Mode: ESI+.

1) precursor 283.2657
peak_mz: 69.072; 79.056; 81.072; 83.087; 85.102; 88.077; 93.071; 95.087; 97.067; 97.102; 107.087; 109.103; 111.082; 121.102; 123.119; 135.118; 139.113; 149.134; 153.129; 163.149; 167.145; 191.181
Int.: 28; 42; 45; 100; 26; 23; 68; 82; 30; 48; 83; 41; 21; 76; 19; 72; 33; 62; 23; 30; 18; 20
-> C18H35O2+; most likely C18H34O2 as [M+H]+. No structure assigned. (p = 0.85). tR 8.5 min.
Peak formulas, by exact mass: 167.145 = C11H19O+; 153.129 = C10H17O+; 149.134 = C11H17+; 139.113 = C9H15O+; 135.118 = C10H15+; 123.119 = C9H15+; 121.102 = C9H13+; 111.082 = C7H11O+; 109.103 = C8H13+; 107.087 = C8H11+; 97.102 = C7H13+; 97.067 = C6H9O+; 95.087 = C7H11+; 93.071 = C7H9+; 85.102 = C6H13+; 83.087 = C6H11+; 81.072 = C6H9+; 79.056 = C6H7+; 69.072 = C5H9+

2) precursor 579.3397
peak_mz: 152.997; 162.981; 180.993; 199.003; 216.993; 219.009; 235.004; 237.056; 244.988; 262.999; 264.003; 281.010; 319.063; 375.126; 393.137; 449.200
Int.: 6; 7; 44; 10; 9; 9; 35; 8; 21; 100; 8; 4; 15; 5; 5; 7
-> Ion formula probably C28H52O10P+. This scan alone may not settle the call. tR 8.2 min.

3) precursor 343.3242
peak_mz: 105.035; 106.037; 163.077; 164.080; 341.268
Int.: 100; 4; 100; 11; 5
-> The ion is C21H43O3+. This scan alone may not settle the call. Much of the strong signal is not assigned to this ion. tR 8.5 min.

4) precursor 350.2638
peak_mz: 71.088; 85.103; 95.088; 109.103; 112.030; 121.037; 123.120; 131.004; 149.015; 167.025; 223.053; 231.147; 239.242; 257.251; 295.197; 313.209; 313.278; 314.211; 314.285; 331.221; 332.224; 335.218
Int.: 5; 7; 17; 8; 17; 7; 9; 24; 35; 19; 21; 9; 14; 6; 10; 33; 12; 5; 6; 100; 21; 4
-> By mass alone: 123.120 C9H15+, 109.103 C8H13+, 85.103 C6H13+. No confident formula. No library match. tR 8.0 min.

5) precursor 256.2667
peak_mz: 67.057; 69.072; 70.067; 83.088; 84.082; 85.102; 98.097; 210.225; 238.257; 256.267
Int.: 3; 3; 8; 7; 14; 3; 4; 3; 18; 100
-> C16H34NO+; most likely C16H33NO as [M+H]+. No structure assigned. This scan alone may not settle the call. (p = 0.72). tR 8.7 min.
Peak formulas, by exact mass: 256.267 = precursor; 238.257 = C16H32N+; 210.225 = C14H28N+; 98.097 = C6H12N+; 85.102 = C6H13+; 84.082 = C5H10N+; 83.088 = C6H11+; 70.067 = C4H8N+; 69.072 = C5H9+

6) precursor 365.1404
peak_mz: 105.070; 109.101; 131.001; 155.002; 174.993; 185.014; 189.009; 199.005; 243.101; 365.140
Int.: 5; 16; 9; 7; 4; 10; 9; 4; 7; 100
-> Ion formula probably C20H22NaO5+. This scan alone may not settle the call. tR 8.7 min.

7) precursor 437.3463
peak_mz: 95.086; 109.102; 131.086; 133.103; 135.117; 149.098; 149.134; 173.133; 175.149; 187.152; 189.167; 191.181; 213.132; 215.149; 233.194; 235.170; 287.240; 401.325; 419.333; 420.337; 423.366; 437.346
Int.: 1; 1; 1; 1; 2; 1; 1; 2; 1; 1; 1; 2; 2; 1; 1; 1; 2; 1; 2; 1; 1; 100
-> C30H45O2+; most likely C30H44O2 as [M+H]+. No structure assigned. Class: Prenol lipids. (p = 0.75). tR 8.9 min.
Possible structures for C30H44O2 [M+H]+ (probability): 7% CC1CCC2(C)CCC3(C)C(=CC(=O)C4C5(C)C=CC(=O)C(C)(C)C5CCC43C)C2C1C (in silico); 5% CC1(C)CCC2(C)CCC3(C)C(=CC(=O)C4C5(C)C=CC(=O)C(C)(C)C5CCC43C)C2C1 (in silico); 88% not listed
Peak formulas, by exact mass: 437.346 = precursor; 419.333 = C30H43O+; 401.325 = C30H41+; 287.240 = C20H31O+; 235.170 = C15H23O2+; 233.194 = C16H25O+; 191.181 = C14H23+; 189.167 = C14H21+; 175.149 = C13H19+; 173.133 = C13H17+; 149.134 = C11H17+; 149.098 = C10H13O+; 135.117 = C10H15+; 133.103 = C10H13+; 131.086 = C10H11+; 109.102 = C8H13+; 95.086 = C7H11+

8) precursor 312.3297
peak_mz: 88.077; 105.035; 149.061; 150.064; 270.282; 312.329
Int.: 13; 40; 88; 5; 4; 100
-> The ion is C20H42NO+. This scan alone may not settle the call. tR 8.9 min.

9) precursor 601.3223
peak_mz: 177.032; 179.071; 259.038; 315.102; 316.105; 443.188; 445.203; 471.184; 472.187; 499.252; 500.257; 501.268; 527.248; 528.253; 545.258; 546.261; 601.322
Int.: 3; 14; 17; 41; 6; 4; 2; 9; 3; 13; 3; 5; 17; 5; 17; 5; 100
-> Ion formula probably C28H51NaO10P+. This scan alone may not settle the call. (p = 0.72). tR 8.2 min.
Peak formulas, by exact mass: 601.322 = precursor; 545.258 = C24H43NaO10P+; 471.184 = C20H33NaO9P+

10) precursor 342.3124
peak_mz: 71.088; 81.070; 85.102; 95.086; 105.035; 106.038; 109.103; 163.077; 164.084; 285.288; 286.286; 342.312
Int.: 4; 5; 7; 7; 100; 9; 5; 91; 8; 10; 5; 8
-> Tentative formulas, best first: C19H40N3O2+ 0.53. The first would be C19H39N3O2 as [M+H]+. If C19H40N3O2+: assigned ions: 286.286 C16H36N3O+, 163.077 C10H11O2+, 109.103 C8H13+, 105.035 C7H5O+, 95.086 C7H11+, 85.102 C6H13+, 81.070 C6H9+. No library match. tR 8.6 min.

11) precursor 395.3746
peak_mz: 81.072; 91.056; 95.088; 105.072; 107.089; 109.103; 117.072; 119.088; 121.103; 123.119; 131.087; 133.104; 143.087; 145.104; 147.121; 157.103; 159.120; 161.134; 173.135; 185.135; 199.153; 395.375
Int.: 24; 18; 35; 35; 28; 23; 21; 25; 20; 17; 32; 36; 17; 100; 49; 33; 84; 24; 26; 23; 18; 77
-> Ion formula probably C29H47+. Class: Steroids and steroid derivatives. This scan alone may not settle the call. (p = 0.89). tR 7.8 min.
Peak formulas, by exact mass: 395.375 = precursor; 185.135 = C14H17+; 173.135 = C13H17+; 161.134 = C12H17+; 159.120 = C12H15+; 157.103 = C12H13+; 145.104 = C11H13+; 143.087 = C11H11+; 133.104 = C10H13+; 131.087 = C10H11+; 123.119 = C9H15+; 121.103 = C9H13+; 119.088 = C9H11+; 117.072 = C9H9+; 109.103 = C8H13+; 105.072 = C8H9+; 91.056 = C7H7+; 81.072 = C6H9+

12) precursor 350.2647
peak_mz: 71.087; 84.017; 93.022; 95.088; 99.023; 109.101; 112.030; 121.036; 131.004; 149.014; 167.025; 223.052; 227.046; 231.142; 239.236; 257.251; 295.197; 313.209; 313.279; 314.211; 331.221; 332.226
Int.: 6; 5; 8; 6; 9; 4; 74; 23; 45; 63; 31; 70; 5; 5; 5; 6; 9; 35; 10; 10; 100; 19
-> By mass alone: 95.088 C7H11+, 71.087 C5H11+. No confident formula. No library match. tR 7.9 min.

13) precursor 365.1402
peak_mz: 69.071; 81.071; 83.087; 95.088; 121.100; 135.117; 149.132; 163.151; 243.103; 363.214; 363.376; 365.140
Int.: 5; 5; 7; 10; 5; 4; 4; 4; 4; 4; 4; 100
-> Ion formula probably C20H22NaO5+. This scan alone may not settle the call. (p = 0.85). tR 8.6 min.
Peak formulas, by exact mass: 365.140 = precursor; 163.151 = C12H19+; 95.088 = C7H11+; 83.087 = C6H11+; 81.071 = C6H9+; 69.071 = C5H9+

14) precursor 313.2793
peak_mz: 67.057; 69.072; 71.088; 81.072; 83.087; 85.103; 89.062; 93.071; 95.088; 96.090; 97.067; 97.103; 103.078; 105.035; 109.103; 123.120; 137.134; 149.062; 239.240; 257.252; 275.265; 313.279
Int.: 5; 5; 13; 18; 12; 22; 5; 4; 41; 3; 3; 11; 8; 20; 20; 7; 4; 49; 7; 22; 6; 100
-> Ion formula probably C19H37O3+. This scan alone may not settle the call. (p = 0.80). tR 7.8 min.
Peak formulas, by exact mass: 313.279 = precursor; 257.252 = C16H33O2+; 239.240 = C16H31O+; 137.134 = C10H17+; 123.120 = C9H15+; 109.103 = C8H13+; 97.103 = C7H13+; 97.067 = C6H9O+; 95.088 = C7H11+; 93.071 = C7H9+; 85.103 = C6H13+; 83.087 = C6H11+; 81.072 = C6H9+; 71.088 = C5H11+; 69.072 = C5H9+

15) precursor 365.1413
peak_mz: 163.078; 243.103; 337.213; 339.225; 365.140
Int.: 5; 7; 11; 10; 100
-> The ion is C20H22NaO5+. This scan alone may not settle the call. tR 8.1 min.

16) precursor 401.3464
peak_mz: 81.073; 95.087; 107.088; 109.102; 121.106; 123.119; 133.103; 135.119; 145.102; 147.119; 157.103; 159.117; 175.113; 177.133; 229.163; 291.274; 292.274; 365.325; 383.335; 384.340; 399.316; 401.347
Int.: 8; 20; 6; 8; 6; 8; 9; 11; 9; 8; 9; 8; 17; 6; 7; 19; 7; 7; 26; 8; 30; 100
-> C27H45O2+; most likely C27H44O2 as [M+H]+. No structure assigned. Class: Steroids and steroid derivatives. This scan alone may not settle the call. (p = 0.78). tR 8.9 min.
Possible structures for C27H44O2 [M+H]+ (probability): 30% 7-Oxocholesterol, CC(C)CCCC(C)C1CCC2C3C(=O)C=C4CC(O)CCC4(C)C3CCC12C; 6% CC(C)CCCC(C)C1CCC2C3C(=O)C=C4CCCC(O)C4(C)C3CCC12C; 5% alfacalcidol, C=C1C(=CC=C2CCCC3(C)C2CCC3C(C)CCCC(C)C)CC(O)CC1O; 5% CC(C)CCCC(C)C1CCC2C3CCC45OC4C(=O)CCC5(C)C3CCC12C; 5% CC(C)CCCC(C)C1CCC2C3C(O)CC4=CCC(=O)CC4(C)C3CCC12C; 49% not listed
Peak formulas, by exact mass: 401.347 = precursor; 383.335 = C27H43O+; 365.325 = C27H41+; 229.163 = C16H21O+; 175.113 = C12H15O+; 159.117 = C12H15+; 157.103 = C12H13+; 147.119 = C11H15+; 145.102 = C11H13+; 135.119 = C10H15+; 133.103 = C10H13+; 123.119 = C9H15+; 109.102 = C8H13+; 95.087 = C7H11+

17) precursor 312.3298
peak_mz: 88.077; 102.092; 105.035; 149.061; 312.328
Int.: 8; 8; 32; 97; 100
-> The ion is C20H42NO+. This scan alone may not settle the call. Much of the strong signal is not assigned to this ion. tR 9.1 min.

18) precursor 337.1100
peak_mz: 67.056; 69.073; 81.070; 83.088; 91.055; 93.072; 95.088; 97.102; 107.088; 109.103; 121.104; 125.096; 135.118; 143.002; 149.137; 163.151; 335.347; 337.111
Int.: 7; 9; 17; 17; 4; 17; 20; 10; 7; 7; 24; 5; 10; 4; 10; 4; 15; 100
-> [M+Na]+ of C18H18O5, probably Diethylene glycol dibenzoate, O=C(OCCOCCOC(=O)c1ccccc1)c1ccccc1. This ion alone may not settle the call. (p = 0.75). tR 8.1 min.
Peak formulas, by exact mass: 337.111 = precursor; 135.118 = C10H15+; 121.104 = C9H13+; 109.103 = C8H13+; 97.102 = C7H13+; 95.088 = C7H11+; 93.072 = C7H9+; 91.055 = C7H7+; 81.070 = C6H9+; 67.056 = C5H7+

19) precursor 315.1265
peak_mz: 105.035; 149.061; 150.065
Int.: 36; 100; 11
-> [M+H]+ of C18H18O5; probably Diethylene glycol dibenzoate, O=C(OCCOCCOC(=O)c1ccccc1)c1ccccc1 or a near isomer. (p = 0.89). tR 8.6 min.
Possible structures for C18H18O5 [M+H]+ (probability): 45% Diethylene glycol dibenzoate, O=C(OCCOCCOC(=O)c1ccccc1)c1ccccc1; 55% not listed
Peak formulas, by exact mass: 149.061 = C9H9O2+; 105.035 = C7H5O+

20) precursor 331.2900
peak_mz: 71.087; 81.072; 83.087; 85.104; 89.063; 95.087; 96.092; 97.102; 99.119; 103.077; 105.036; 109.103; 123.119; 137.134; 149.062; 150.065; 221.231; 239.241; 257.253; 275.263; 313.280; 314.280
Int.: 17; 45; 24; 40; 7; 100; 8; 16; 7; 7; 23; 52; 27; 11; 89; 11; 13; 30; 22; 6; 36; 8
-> Ion formula probably C19H39O4+. This ion alone may not settle the call. (p = 0.68). tR 7.9 min.
Peak formulas, by exact mass: 275.263 = C16H35O3+; 239.241 = C16H31O+; 137.134 = C10H17+; 123.119 = C9H15+; 109.103 = C8H13+; 103.077 = C5H11O2+; 99.119 = C7H15+; 97.102 = C7H13+; 95.087 = C7H11+; 85.104 = C6H13+; 83.087 = C6H11+; 81.072 = C6H9+; 71.087 = C5H11+

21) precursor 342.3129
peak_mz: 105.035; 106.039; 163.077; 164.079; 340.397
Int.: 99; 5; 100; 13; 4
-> Tentative formulas, best first: C19H40N3O2+ 0.47. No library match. tR 8.6 min.

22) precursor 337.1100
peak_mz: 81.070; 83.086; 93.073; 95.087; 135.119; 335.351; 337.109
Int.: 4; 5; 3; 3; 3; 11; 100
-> The ion is C18H18NaO5+. This ion alone may not settle the call. (p = 0.93). tR 8.2 min.
Peak formulas, by exact mass: 337.109 = precursor; 135.119 = C10H15+; 95.087 = C7H11+; 83.086 = C6H11+; 81.070 = C6H9+

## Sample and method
Species: Homo sapiens
Instrument: maXis
Preparation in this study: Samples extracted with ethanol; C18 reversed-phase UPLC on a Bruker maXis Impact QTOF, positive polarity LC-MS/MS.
Clinical group: healthy late preterm infant
Method: C18 RP-UPLC maXis Impact positive mode
Material: feces
